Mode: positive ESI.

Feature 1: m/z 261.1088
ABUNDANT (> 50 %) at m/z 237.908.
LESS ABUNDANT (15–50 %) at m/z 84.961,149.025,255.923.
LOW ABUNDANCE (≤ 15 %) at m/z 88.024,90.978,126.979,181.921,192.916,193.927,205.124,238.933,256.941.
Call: Likely inorganic or metal-containing ion. It comes off at 8.3 min.

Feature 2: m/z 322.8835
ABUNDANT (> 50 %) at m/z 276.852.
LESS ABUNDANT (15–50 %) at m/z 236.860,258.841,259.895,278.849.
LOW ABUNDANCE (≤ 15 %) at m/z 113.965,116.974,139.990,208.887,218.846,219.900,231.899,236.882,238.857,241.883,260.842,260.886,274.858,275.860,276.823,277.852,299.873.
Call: Likely inorganic or metal-containing ion. It comes off at 7.8 min.

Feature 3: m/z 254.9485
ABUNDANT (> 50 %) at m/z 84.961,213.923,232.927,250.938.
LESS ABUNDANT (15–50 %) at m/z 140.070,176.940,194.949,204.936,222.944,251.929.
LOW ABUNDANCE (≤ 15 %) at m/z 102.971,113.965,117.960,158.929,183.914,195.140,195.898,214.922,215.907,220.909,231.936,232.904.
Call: Likely inorganic or metal-containing ion. It comes off at 8.0 min.

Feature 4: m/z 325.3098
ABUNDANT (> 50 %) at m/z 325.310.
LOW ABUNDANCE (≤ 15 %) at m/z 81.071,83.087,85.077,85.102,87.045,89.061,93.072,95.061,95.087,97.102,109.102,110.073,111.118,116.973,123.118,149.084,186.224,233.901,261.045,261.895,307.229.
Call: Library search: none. No confident formula. Fragments with one fitting formula: 123.118 C9H15+, 111.118 C8H15+, 109.102 C8H13+, 95.061 C5H7N2+, 89.061 C4H9O2+. It comes off at 7.0 min.

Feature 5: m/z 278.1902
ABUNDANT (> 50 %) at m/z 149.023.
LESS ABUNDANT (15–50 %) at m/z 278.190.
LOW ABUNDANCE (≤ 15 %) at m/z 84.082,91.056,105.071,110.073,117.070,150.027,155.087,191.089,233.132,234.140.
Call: Ion formula C20H24N+; adduct and structure open. Much of the strong signal is not assigned to this ion. It comes off at 7.6 min.

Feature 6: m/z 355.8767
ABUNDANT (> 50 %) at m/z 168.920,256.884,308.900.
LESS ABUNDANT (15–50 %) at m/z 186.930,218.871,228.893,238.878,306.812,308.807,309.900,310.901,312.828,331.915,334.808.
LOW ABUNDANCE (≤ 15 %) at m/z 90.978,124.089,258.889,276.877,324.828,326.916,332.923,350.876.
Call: Likely inorganic or metal-containing ion. It comes off at 7.8 min.

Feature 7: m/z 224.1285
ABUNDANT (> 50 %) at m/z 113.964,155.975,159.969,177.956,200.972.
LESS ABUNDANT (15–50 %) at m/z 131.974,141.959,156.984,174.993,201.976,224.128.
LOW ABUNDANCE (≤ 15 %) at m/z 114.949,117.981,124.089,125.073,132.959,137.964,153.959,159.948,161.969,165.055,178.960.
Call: Tentative composition C12H18NO3+. The call may need more than this one scan. Much of the strong signal is not assigned to this ion. It comes off at 8.1 min.

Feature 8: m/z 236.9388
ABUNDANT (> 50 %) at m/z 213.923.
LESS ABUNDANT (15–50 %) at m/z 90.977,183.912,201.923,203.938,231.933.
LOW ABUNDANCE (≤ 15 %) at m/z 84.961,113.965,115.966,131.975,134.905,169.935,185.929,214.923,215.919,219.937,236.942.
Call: Likely inorganic or metal-containing ion. It comes off at 8.4 min.

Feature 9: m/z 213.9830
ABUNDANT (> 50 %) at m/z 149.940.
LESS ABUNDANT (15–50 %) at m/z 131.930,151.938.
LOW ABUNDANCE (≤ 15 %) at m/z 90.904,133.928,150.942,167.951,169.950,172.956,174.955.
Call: Likely inorganic or metal-containing ion. It comes off at 7.8 min.

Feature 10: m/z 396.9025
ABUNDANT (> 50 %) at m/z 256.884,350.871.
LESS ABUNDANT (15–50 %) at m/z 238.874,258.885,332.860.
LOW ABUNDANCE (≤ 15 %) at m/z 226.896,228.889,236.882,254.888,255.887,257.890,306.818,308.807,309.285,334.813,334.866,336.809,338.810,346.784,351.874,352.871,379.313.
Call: Likely inorganic or metal-containing ion. It comes off at 7.8 min.

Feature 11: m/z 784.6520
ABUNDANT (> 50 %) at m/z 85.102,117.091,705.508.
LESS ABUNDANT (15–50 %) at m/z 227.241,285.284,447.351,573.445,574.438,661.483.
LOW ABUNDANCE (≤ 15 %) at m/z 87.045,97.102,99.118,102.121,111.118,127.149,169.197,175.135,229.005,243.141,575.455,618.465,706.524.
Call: Tentative composition C42H90NO11+. A better scan would help confirm this. Much of the strong signal is not assigned to this ion. It comes off at 7.0 min.

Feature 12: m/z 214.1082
ABUNDANT (> 50 %) at m/z 173.082 [C9H9N4+],174.092.
LESS ABUNDANT (15–50 %) at m/z 122.071 [C6H8N3+],132.056 [C7H6N3+],133.065,134.071 [C7H8N3+],146.071 [C8H8N3+],174.078 [C8H8N5+],175.098,188.107,192.022,214.112.
LOW ABUNDANCE (≤ 15 %) at m/z 92.038,95.062,97.077,107.062,147.068,148.089,149.084,176.108,187.098 [C10H11N4+],200.096.
Call: Tentative composition C11H12N5+. The call may need more than this one scan. It comes off at 7.5 min.

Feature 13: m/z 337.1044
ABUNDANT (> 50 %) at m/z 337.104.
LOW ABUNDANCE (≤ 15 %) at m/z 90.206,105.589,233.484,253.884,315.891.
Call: Ion formula C18H18NaO5+; adduct and structure open. This ion alone may not settle the call. It comes off at 8.2 min.

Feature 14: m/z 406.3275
ABUNDANT (> 50 %) at m/z 360.323 [C22H43NNaO+],406.329 [C23H45NNaO3+ precursor].
LESS ABUNDANT (15–50 %) at m/z 89.061,361.327.
LOW ABUNDANCE (≤ 15 %) at m/z 85.077,85.102,87.045 [C4H7O2+],89.056,135.004,151.099,175.099,195.125,220.775.
Call: Tentative composition C23H45NNaO3+. A better scan would help confirm this. It comes off at 7.5 min.
Chance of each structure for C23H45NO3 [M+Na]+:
11-(dodecanoylamino)undecanoic acid, CCCCCCCCCCCC(=O)NCCCCCCCCCCC(=O)O 0.07
methyl 4-(octadecylamino)-4-oxobutanoate, CCCCCCCCCCCCCCCCCCNC(=O)CCC(=O)OC 0.03
not listed 0.90

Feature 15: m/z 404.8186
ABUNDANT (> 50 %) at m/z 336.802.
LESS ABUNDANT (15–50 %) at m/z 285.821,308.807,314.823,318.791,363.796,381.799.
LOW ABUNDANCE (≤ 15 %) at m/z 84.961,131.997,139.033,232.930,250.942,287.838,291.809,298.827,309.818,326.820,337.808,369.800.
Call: Likely inorganic or metal-containing ion. It comes off at 7.9 min.

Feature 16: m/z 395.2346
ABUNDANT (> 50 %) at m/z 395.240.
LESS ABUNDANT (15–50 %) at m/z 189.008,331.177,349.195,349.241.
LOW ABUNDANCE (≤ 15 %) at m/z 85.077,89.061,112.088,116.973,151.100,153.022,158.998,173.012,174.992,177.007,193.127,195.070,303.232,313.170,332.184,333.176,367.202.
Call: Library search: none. No confident formula. Mass differences fit C2H6O to 349.195. Fragments with one fitting formula: 89.061 C4H9O2+. It comes off at 7.0 min.

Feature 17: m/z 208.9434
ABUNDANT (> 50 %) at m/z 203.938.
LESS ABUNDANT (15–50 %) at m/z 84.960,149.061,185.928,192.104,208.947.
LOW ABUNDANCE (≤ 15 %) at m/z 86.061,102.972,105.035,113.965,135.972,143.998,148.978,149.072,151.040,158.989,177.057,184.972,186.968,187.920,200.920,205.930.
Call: Likely inorganic or metal-containing ion. It comes off at 8.1 min.

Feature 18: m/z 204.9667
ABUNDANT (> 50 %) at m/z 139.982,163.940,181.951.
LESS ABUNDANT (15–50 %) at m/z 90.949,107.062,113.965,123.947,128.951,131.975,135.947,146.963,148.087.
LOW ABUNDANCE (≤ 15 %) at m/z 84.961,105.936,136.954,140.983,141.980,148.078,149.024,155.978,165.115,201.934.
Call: Likely inorganic or metal-containing ion. It comes off at 8.2 min.

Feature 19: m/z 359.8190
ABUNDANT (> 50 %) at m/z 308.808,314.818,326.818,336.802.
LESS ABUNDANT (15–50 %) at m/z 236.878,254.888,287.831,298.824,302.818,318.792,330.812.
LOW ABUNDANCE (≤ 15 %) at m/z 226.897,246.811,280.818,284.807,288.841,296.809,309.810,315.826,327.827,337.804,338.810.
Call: Likely inorganic or metal-containing ion. It comes off at 7.9 min.

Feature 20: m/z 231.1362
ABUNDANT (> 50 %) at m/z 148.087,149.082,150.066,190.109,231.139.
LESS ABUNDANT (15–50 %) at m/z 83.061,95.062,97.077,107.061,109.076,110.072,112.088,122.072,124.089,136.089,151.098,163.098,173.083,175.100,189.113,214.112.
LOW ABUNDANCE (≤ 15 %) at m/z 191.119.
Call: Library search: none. No confident formula. Fragments with one fitting formula: 148.087 C8H10N3+, 109.076 C6H9N2+, 83.061 C4H7N2+. It comes off at 6.9 min.

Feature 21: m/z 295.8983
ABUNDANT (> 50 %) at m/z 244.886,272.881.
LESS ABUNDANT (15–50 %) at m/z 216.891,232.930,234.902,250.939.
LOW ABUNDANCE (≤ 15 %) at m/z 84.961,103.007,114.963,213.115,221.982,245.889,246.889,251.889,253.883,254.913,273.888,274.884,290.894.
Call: Likely inorganic or metal-containing ion. It comes off at 8.1 min.

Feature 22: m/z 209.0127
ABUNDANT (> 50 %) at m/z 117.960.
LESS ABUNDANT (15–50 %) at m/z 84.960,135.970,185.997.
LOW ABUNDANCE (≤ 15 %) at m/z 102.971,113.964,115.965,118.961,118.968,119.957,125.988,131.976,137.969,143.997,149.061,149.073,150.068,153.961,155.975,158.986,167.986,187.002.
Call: Likely inorganic or metal-containing ion. It comes off at 7.8 min.

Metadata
Listed for the study as a whole: Homo sapiens, environmental samples
Acquired on: Orbitrap (Q-Exactive)
Study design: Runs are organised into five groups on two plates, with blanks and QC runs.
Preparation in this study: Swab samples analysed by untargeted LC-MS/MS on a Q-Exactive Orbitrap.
Material: swab
Accession: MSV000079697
